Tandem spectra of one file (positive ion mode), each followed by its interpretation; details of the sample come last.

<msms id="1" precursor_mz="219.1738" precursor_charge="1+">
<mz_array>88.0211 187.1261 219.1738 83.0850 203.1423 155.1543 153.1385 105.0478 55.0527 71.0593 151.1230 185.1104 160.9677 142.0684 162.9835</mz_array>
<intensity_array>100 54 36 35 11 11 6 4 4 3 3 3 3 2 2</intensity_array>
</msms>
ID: Ion formula probably C15H23O+. The call may need more than this one scan. Some main peaks are unassigned, so the spectrum may be mixed. tR 200 s.

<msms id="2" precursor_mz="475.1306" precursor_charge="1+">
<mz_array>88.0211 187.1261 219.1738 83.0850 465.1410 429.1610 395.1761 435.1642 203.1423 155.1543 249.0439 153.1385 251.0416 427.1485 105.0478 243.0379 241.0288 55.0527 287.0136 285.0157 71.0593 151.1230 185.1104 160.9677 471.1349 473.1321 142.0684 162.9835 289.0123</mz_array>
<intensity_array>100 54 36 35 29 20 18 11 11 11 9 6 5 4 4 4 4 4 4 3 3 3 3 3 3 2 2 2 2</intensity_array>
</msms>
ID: Fragments with one fitting formula: 155.1543 C9H19N2+, 153.1385 C9H17N2+, 83.0850 C6H11+. No formula scored well. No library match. tR 199 s.

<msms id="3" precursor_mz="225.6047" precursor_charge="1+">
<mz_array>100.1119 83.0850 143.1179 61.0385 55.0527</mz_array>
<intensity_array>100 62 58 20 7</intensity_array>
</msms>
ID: No formula scored well. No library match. tR 218 s.

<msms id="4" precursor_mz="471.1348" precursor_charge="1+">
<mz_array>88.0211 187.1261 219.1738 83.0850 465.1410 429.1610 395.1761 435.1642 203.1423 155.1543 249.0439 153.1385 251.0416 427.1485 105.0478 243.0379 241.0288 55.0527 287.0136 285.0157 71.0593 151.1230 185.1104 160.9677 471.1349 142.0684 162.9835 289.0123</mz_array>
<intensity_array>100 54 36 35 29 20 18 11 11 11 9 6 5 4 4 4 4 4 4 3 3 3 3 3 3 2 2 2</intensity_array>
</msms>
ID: Fragments with one fitting formula: 155.1543 C9H19N2+, 153.1385 C9H17N2+, 83.0850 C6H11+. No formula scored well. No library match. tR 199 s.

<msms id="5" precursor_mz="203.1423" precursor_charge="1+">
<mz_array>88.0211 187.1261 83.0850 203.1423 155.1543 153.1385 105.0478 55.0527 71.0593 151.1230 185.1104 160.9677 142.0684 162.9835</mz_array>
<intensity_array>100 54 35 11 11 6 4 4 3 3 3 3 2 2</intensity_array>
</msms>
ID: Fragments with one fitting formula: 83.0850 C6H11+. No formula scored well. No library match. tR 200 s.

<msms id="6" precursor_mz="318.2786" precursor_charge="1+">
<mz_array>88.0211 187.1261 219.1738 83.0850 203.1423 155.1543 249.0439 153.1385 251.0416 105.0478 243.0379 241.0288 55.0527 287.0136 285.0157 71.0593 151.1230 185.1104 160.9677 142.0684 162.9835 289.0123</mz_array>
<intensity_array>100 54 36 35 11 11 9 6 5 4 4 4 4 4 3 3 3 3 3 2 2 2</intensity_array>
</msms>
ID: Ion formula probably C21H36NO+. Some main peaks are unassigned, so the spectrum may be mixed. tR 200 s.

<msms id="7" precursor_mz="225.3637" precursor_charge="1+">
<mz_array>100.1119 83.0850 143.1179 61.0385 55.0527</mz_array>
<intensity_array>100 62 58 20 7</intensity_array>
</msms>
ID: No formula scored well. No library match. tR 218 s.

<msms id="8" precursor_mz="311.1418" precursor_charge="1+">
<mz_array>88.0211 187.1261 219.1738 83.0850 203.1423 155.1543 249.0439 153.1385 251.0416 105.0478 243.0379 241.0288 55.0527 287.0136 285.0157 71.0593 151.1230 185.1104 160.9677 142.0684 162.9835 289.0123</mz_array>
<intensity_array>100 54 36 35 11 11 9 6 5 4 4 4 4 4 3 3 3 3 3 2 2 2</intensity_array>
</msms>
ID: Formula candidates: C15H23N2O3S+, score 0.61. Top candidate: [M+H]+ of C15H22N2O3S. Assuming C15H23N2O3S+: main product ions: 219.1738 C15H23O+, 203.1423 C14H19O+, 187.1261 C9H19N2S+, 155.1543 C9H19N2+, 153.1385 C9H17N2+, 88.0211 C3H6NS+, 83.0850 C6H11+. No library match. tR 199 s.

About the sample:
Acquired on: SYNAPT G2-Si
Sample metadata: run type: blank; method: SYNAPT G2-Si, ion mobility LC-MS
Study: Evaluation of Ion Mobility Spectrometry for Improving Constitutional Assignment in Natural Products Mixtures
